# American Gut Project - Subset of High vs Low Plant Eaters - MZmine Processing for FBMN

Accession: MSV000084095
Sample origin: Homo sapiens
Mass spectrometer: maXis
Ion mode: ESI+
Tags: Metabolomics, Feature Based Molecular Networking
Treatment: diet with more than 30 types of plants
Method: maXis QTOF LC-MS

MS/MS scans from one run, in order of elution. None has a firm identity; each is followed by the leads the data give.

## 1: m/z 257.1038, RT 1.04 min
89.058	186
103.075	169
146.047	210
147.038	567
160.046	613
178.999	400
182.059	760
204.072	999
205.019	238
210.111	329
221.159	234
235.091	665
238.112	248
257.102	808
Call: By mass alone: 103.075 C5H11O2+.

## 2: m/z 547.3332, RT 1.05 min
86.095	74
89.059	749	C4H9O2+ (*CCOCCO)
133.086	999	C6H13O3+ (*CCOCCOCCO)
134.088	61
177.112	253	C8H17O4+ (*CCOCCOCCOCCO)
251.083	58
311.171	54	C13H27O8+
481.262	344	C22H41O11+ (loss of C2H10O2)
482.270	62
504.146	87
528.260	57
529.272	67
545.279	95
547.335	132	C24H51O13+ precursor
Call: Likely dodecaethylene glycol, OCCOCCOCCOCCOCCOCCOCCOCCOCCOCCOCCOCCO (C24H50O13, [M+H]+). Likely class: Organooxygen compounds. Confidence 0.83.
Candidates for C24H50O13 [M+H]+, with the chance of each: dodecaethylene glycol, OCCOCCOCCOCCOCCOCCOCCOCCOCCOCCOCCOCCO 83%; OCCOCCOCCOCCOCCOCCCCOCCOCCOCCOCCOCCOO 7%; none of these 10%

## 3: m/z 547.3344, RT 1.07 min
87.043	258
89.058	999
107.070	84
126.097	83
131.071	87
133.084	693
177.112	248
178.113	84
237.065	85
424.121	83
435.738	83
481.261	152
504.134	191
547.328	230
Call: Tentative composition C24H51O13+.

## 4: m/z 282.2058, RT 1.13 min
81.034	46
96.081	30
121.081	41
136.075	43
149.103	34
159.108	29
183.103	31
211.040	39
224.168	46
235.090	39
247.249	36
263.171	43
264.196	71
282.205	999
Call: Tentative composition C16H28NO3+.

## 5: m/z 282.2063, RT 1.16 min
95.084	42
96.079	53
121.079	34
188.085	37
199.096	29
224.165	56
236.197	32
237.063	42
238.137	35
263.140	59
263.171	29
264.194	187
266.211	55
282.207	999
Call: Neutral losses: H2O to 264.194.

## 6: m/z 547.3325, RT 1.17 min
87.043	208	C4H7O2+
89.059	843	C4H9O2+ (*CCOCCO)
133.086	999	C6H13O3+ (*CCOCCOCCO)
156.119	72
177.111	498	C8H17O4+ (*CCOCCOCCOCCO)
178.113	102
188.070	91
221.135	76
280.193	70
283.104	73
415.246	93
528.255	72
545.272	220
547.335	203	C24H51O13+ precursor
Call: Likely dodecaethylene glycol, OCCOCCOCCOCCOCCOCCOCCOCCOCCOCCOCCOCCO (C24H50O13, [M+H]+). Likely class: Organooxygen compounds. Confidence 0.83.
Candidates for C24H50O13 [M+H]+, with the chance of each: dodecaethylene glycol, OCCOCCOCCOCCOCCOCCOCCOCCOCCOCCOCCOCCO 83%; OCCOCCOCCOCCOCCOCCCCOCCOCCOCCOCCOCCOO 6%; none of these 11%

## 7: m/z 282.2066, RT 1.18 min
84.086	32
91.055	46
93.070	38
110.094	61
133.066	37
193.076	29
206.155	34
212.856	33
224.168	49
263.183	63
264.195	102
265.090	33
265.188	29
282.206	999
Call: The ion is C16H28NO3+.

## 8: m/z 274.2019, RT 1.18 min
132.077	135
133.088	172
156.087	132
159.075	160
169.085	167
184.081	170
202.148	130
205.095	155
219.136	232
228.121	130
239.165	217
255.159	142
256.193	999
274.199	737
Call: Neutral losses: H2O + NH3 to 239.165.

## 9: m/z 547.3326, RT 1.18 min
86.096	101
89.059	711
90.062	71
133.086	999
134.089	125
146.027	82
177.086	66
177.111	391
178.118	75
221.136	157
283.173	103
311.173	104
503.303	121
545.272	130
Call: By mass alone: 133.086 C6H13O3+, 86.096 C5H12N+.

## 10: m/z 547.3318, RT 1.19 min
84.044	133
89.059	840	C4H9O2+ (*CCOCCO)
133.086	999	C6H13O3+ (*CCOCCOCCO)
177.110	279
221.135	174
239.150	75
302.123	80
305.128	80
309.191	108	C14H29O7+ (*CCOCCOCCOCCOCCOCCOCCO)
432.183	100
503.306	187	C22H47O12+ (loss of C2H4O)
544.278	101
545.277	217
547.335	240	C24H51O13+ precursor
Call: Likely dodecaethylene glycol, OCCOCCOCCOCCOCCOCCOCCOCCOCCOCCOCCOCCO (C24H50O13, [M+H]+). This scan alone may not settle the call. Confidence 0.77.
Candidates for C24H50O13 [M+H]+, with the chance of each: dodecaethylene glycol, OCCOCCOCCOCCOCCOCCOCCOCCOCCOCCOCCOCCO 77%; OCCOCCOCCOCCOCCOCCCCOCCOCCOCCOCCOCCOO 5%; none of these 18%

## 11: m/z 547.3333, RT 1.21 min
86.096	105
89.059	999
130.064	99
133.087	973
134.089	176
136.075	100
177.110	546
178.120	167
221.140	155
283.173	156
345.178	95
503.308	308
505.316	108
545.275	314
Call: By mass alone: 89.059 C4H9O2+, 86.096 C5H12N+.

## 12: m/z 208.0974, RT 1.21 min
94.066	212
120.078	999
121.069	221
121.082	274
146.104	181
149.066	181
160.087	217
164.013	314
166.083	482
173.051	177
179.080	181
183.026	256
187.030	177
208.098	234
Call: Tentative composition C11H14NO3+. Much of the strong signal is not assigned to this ion.

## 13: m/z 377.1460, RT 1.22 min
99.043	50	C5H7O2+
118.063	45
145.076	93	C9H9N2+
159.098	54
165.003	53
170.070	54	C10H8N3+
172.087	162	C10H10N3+
173.091	50
174.091	49
216.073	88	C8H12N2O5+•
243.085	519	C11H15O6+
359.136	54
375.241	43
377.145	999	C17H21N4O6+ precursor
Call: Likely Riboflavin, Cc1cc2nc3c(=O)[nH]c(=O)nc-3n(CC(O)C(O)C(O)CO)c2cc1C (C17H20N4O6, [M+H]+). Confidence 0.78.
Candidates for C17H20N4O6 [M+H]+, with the chance of each: Riboflavin, Cc1cc2nc3c(=O)[nH]c(=O)nc-3n(CC(O)C(O)C(O)CO)c2cc1C 78%; Cc1cc2nc3[nH]c(=O)n(CC(O)C(O)C(O)CO)c(=O)c3nc2cc1C 5%; Cc1cccc2c1nc1c(=O)n(C)c(=O)nc-1n2CC(O)C(O)C(O)CO 4%; Cc1ccc2c(nc3c(=O)[nH]c(=O)nc-3n2CC(O)C(O)C(O)CO)c1C 3%; Cc1cc2nc(-c3nnco3)c(=O)n(CC(O)C(O)C(O)CO)c2cc1C 3%; none of these 7%

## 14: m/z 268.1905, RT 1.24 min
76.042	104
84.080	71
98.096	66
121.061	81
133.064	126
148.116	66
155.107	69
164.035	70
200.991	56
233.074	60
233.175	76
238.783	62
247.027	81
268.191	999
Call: C15H26NO3+; most likely C15H25NO3 as [M+H]+. No structure assigned.

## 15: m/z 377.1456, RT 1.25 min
81.068	68
130.066	47
145.073	86
172.087	251	C10H10N3+
173.090	50
200.085	92
216.075	214	C11H10N3O2+
227.208	52
243.088	451	C14H13NO3+•
265.183	47
267.198	53
335.164	69
357.241	108
377.146	999	C17H21N4O6+ precursor
Call: [M+H]+ of C17H20N4O6; best candidate, uncertain: Riboflavin, Cc1cc2nc3c(=O)[nH]c(=O)nc-3n(CC(O)C(O)C(O)CO)c2cc1C. Likely class: Pteridines and derivatives. Confidence 0.58.
Candidates for C17H20N4O6 [M+H]+, with the chance of each: Riboflavin, Cc1cc2nc3c(=O)[nH]c(=O)nc-3n(CC(O)C(O)C(O)CO)c2cc1C 58%; Cc1ccc2c(nc3c(=O)[nH]c(=O)nc-3n2CC(O)C(O)C(O)CO)c1C 9%; Cc1cc2nc3[nH]c(=O)n(CC(O)C(O)C(O)CO)c(=O)c3nc2cc1C 4%; none of these 29%

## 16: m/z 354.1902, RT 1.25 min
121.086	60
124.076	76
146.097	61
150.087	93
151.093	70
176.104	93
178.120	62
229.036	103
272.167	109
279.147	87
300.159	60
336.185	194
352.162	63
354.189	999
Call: Neutral losses: 3 H2O to 300.159. By mass alone: 146.097 C10H12N+, 121.086 C5H13O3+.

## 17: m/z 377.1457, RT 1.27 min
81.035	56
116.071	54	C5H10NO2+
132.100	38
170.074	58
171.075	59
172.088	175	C12H12O+•
173.086	48
200.080	61
216.077	118	C11H10N3O2+
243.088	421
244.094	39
357.237	50
358.238	54
377.146	999	C17H21N4O6+ precursor
Call: [M+H]+ of C17H20N4O6; best candidate, uncertain: Riboflavin, Cc1cc2nc3c(=O)[nH]c(=O)nc-3n(CC(O)C(O)C(O)CO)c2cc1C. Likely class: Pteridines and derivatives. Confidence 0.58.
Candidates for C17H20N4O6 [M+H]+, with the chance of each: Riboflavin, Cc1cc2nc3c(=O)[nH]c(=O)nc-3n(CC(O)C(O)C(O)CO)c2cc1C 58%; Cc1ccc2c(nc3c(=O)[nH]c(=O)nc-3n2CC(O)C(O)C(O)CO)c1C 8%; Cc1ccc2nc3c(=O)[nH]c(=O)nc-3n(CC(O)C(O)C(O)CO)c2c1C 3%; none of these 31%

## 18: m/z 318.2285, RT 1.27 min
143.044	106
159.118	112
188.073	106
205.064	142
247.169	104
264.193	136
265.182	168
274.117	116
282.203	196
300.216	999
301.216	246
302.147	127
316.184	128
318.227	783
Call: Tentative composition C16H32NO5+. This scan alone may not settle the call.

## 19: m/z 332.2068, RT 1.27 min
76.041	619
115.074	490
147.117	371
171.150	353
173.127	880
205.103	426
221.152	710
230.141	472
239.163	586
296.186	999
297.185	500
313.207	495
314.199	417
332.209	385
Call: Tentative composition C16H30NO6+.

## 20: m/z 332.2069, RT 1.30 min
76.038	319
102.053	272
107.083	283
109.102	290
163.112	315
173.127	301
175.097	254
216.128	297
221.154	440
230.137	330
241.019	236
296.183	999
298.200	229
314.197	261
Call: Neutral losses: H2O to 314.197.

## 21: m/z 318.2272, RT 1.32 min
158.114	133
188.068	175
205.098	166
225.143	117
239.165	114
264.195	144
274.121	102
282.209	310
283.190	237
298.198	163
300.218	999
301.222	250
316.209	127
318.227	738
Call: Tentative composition C16H32NO5+. This scan alone may not settle the call.

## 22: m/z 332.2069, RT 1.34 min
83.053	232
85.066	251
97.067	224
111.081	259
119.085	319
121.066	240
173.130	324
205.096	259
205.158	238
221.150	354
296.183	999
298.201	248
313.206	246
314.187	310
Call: By mass alone: 119.085 C9H11+, 111.081 C7H11O+.

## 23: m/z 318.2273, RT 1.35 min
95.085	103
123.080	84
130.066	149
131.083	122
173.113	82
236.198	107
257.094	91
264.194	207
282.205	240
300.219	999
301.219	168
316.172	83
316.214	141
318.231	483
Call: Tentative composition C16H32NO5+.

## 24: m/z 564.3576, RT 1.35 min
89.059	571	C4H9O2+ (*CCOCCO)
133.085	999	C6H13O3+ (*CCOCCOCCO)
175.097	157	C8H15O4+
177.112	656	C8H17O4+ (*CCOCCOCCOCCO)
178.115	122
182.086	87
221.140	173	C13H19NO2+•
265.163	85	C12H25O6+ (*CCOCCOCCOCCOCCOCCO)
283.174	134	C12H27O7+ (*OCCOCCOCCOCCOCCOCCO)
503.310	102
547.334	905
548.332	159
561.258	127
564.357	176	C24H54NO13+ precursor
Call: Likely dodecaethylene glycol, OCCOCCOCCOCCOCCOCCOCCOCCOCCOCCOCCOCCO (C24H50O13, [M+NH4]+). Likely class: Organooxygen compounds. This scan alone may not settle the call. Confidence 0.80.
Candidates for C24H50O13 [M+NH4]+, with the chance of each: dodecaethylene glycol, OCCOCCOCCOCCOCCOCCOCCOCCOCCOCCOCCOCCO 80%; none of these 20%

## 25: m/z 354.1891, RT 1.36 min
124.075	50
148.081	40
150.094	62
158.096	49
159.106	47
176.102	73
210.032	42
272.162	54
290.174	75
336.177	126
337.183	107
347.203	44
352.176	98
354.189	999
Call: Tentative composition C18H28NO6+. This scan alone may not settle the call.

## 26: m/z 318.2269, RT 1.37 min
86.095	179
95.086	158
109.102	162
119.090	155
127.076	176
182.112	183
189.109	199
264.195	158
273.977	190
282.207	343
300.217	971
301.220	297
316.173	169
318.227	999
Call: Tentative composition C16H32NO5+.

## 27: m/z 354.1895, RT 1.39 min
120.077	43
150.091	38	C9H12NO+
233.131	35
254.155	36
276.094	33
290.170	72
310.204	40
318.170	49	C18H24NO4+ (loss of 2 H2O)
336.179	297	C18H26NO5+ (loss of H2O)
336.235	30
337.187	54	C18H27NO5+•
352.173	65
352.232	31
354.189	999	C18H28NO6+ precursor
Call: Tentative composition C18H28NO6+. This scan alone may not settle the call. Confidence 0.77.

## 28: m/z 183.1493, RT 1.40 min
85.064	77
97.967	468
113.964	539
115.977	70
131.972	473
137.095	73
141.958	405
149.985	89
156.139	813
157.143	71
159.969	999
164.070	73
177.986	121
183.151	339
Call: C10H19N2O+; most likely C10H18N2O as [M+H]+. No structure assigned. Much of the strong signal is not assigned to this ion.

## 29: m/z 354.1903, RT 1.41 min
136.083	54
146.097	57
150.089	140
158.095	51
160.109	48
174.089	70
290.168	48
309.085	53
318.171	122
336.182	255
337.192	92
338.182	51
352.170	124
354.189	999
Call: Tentative composition C18H28NO6+.
